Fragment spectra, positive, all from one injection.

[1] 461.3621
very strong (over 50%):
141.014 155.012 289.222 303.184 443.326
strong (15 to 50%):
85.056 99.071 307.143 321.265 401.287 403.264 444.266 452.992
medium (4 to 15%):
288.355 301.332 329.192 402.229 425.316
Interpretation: Ion formula probably C29H49O4+. A better scan would help confirm this. Some main peaks are unassigned, so the spectrum may be mixed. RT 5242 s.

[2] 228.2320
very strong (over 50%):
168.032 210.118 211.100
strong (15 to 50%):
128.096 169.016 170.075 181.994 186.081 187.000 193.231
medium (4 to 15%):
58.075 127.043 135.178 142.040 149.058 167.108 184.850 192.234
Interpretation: Ion formula probably C14H30NO+. RT 5243 s.

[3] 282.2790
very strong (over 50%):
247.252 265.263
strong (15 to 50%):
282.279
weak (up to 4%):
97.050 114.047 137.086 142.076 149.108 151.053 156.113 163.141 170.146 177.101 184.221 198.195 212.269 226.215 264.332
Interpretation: The ion is C18H36NO+. A better scan would help confirm this. Some main peaks are unassigned, so the spectrum may be mixed. RT 5256 s.

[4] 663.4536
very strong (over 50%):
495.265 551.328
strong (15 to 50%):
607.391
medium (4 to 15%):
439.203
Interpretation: [M+H]+ of C42H63O4P; best candidate, uncertain: Tris(2,4-di-tert-butylphenyl)phosphate, CC(C)(C)c1ccc(OP(=O)(Oc2ccc(C(C)(C)C)cc2C(C)(C)C)Oc2ccc(C(C)(C)C)cc2C(C)(C)C)c(C(C)(C)C)c1. RT 5256 s.
Peak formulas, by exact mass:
  439.203 C26H32O4P+
  495.265 C30H40O4P+
  551.328 C34H48O4P+
  607.391 C38H56O4P+
Chance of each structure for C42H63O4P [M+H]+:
  Tris(2,4-di-tert-butylphenyl)phosphate, CC(C)(C)c1ccc(OP(=O)(Oc2ccc(C(C)(C)C)cc2C(C)(C)C)Oc2ccc(C(C)(C)C)cc2C(C)(C)C)c(C(C)(C)C)c1, p=54%
  tris(3,5-ditert-butylphenyl) phosphate, CC(C)(C)c1cc(OP(=O)(Oc2cc(C(C)(C)C)cc(C(C)(C)C)c2)Oc2cc(C(C)(C)C)cc(C(C)(C)C)c2)cc(C(C)(C)C)c1, p=4%
  other, p=42%

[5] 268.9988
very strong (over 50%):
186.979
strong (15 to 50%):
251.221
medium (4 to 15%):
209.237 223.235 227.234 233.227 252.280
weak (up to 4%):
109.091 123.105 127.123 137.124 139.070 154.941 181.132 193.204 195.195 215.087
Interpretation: Likely salt cluster ion: C6H9O6Na4+. A better scan would help confirm this. RT 5260 s.

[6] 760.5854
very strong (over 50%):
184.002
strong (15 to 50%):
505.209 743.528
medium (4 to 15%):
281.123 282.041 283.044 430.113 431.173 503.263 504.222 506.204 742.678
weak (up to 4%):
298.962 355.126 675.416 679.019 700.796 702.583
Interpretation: Ion formula probably C42H83NO8P+. RT 5266 s.

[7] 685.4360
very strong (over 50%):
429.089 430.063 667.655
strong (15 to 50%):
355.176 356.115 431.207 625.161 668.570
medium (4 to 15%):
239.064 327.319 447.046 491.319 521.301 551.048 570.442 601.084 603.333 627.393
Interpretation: The ion is C42H63NaO4P+. Another ion of the same compound would help confirm this. RT 5269 s.

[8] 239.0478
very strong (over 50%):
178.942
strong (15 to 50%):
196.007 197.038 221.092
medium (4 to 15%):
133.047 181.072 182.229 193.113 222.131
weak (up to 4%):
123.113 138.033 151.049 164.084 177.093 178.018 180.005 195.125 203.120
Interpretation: Likely inorganic or metal-containing ion. A better scan would help confirm this. RT 5278 s.

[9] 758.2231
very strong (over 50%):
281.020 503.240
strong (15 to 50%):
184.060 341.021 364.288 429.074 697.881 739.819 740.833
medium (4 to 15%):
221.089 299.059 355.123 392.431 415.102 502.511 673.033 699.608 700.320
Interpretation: Likely siloxane background ion. A better scan would help confirm this. RT 5280 s.

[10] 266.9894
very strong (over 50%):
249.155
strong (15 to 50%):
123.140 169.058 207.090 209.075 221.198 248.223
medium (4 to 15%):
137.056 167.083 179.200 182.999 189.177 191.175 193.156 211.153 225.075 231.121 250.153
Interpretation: Likely inorganic or metal-containing ion. A better scan would help confirm this. RT 5285 s.

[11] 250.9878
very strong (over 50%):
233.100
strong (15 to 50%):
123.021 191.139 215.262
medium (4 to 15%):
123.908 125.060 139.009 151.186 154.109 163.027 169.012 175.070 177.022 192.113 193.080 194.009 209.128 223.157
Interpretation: Likely inorganic or metal-containing ion. A better scan would help confirm this. RT 5288 s.

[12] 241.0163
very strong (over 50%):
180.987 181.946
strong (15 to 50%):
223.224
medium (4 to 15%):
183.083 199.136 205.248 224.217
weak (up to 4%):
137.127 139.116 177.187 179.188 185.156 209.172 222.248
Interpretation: Likely inorganic or metal-containing ion. A better scan would help confirm this. RT 5298 s.

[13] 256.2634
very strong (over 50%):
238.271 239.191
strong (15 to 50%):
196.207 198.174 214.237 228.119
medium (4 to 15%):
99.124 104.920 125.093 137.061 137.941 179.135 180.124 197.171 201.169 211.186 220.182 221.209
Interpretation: Ion formula probably C16H34NO+. RT 5300 s.

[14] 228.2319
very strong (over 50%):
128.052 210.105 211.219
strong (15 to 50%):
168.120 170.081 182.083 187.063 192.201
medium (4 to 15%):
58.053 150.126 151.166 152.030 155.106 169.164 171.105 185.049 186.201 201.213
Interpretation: Ion formula probably C14H30NO+. A better scan would help confirm this. Some main peaks are unassigned, so the spectrum may be mixed. RT 5302 s.

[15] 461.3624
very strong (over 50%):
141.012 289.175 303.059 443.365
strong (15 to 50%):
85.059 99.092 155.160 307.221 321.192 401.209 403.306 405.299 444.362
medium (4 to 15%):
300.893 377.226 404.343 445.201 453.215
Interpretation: Ion formula probably C29H49O4+. A better scan would help confirm this. Some main peaks are unassigned, so the spectrum may be mixed. RT 5303 s.

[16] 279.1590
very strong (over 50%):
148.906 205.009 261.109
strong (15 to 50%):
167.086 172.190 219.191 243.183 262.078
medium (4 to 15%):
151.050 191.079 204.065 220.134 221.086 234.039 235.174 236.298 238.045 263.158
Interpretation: The ion is C16H23O4+. A better scan would help confirm this. Some main peaks are unassigned, so the spectrum may be mixed. RT 5306 s.

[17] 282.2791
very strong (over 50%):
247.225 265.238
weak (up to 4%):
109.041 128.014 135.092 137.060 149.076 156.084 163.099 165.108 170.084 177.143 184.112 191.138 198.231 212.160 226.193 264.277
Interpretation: The ion is C18H36NO+. A better scan would help confirm this. RT 5317 s.

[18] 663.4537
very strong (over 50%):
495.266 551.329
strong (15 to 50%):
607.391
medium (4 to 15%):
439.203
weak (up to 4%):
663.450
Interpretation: [M+H]+ of C42H63O4P; best candidate, uncertain: Tris(2,4-di-tert-butylphenyl)phosphate, CC(C)(C)c1ccc(OP(=O)(Oc2ccc(C(C)(C)C)cc2C(C)(C)C)Oc2ccc(C(C)(C)C)cc2C(C)(C)C)c(C(C)(C)C)c1. RT 5318 s.
Peak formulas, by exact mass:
  439.203 C26H32O4P+
  495.266 C30H40O4P+
  551.329 C34H48O4P+
  607.391 C38H56O4P+
  663.450 precursor
Chance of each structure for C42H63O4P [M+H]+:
  Tris(2,4-di-tert-butylphenyl)phosphate, CC(C)(C)c1ccc(OP(=O)(Oc2ccc(C(C)(C)C)cc2C(C)(C)C)Oc2ccc(C(C)(C)C)cc2C(C)(C)C)c(C(C)(C)C)c1, p=54%
  tris(3,5-ditert-butylphenyl) phosphate, CC(C)(C)c1cc(OP(=O)(Oc2cc(C(C)(C)C)cc(C(C)(C)C)c2)Oc2cc(C(C)(C)C)cc(C(C)(C)C)c2)cc(C(C)(C)C)c1, p=4%
  other, p=42%

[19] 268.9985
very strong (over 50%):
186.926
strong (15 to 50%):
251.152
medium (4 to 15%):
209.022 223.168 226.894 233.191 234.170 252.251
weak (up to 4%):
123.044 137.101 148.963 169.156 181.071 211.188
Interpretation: Likely salt cluster ion: C6H9O6Na4+. A better scan would help confirm this. RT 5323 s.

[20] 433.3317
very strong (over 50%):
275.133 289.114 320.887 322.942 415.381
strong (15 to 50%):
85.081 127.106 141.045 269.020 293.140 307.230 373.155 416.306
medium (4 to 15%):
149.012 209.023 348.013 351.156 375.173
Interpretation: Ion formula probably C27H45O4+. A better scan would help confirm this. Some main peaks are unassigned, so the spectrum may be mixed. RT 5330 s.

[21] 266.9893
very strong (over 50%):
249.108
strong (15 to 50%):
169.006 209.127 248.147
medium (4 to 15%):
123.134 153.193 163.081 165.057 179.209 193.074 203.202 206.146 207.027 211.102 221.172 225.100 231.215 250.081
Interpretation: Likely inorganic or metal-containing ion. A better scan would help confirm this. RT 5347 s.

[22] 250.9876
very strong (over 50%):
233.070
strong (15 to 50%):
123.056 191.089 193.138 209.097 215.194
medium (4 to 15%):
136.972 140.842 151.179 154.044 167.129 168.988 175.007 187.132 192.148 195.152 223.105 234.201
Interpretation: Likely inorganic or metal-containing ion. A better scan would help confirm this. RT 5349 s.

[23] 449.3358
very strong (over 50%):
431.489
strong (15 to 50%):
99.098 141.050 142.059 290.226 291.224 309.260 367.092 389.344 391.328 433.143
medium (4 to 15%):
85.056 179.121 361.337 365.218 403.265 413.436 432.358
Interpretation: Ion formula probably C26H45N2O4+. A better scan would help confirm this. RT 5355 s.

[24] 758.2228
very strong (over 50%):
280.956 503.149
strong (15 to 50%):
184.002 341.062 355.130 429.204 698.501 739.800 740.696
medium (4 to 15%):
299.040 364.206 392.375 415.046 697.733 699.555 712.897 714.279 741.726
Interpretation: Likely siloxane background ion. A better scan would help confirm this. RT 5359 s.

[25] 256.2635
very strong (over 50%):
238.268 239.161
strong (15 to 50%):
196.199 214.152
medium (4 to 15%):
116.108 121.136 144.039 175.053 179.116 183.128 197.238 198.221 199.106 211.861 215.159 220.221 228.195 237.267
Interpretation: Ion formula probably C16H34NO+. A better scan would help confirm this. RT 5362 s.

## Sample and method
Sample origin: Homo sapiens
Instrument: LTQ Orbitrap Velos
Material: Calu-3 2B4 cells
Method: lipidomics, positive mode
Treatment: icMERS-CoV infection
Time: 24 hours
Title: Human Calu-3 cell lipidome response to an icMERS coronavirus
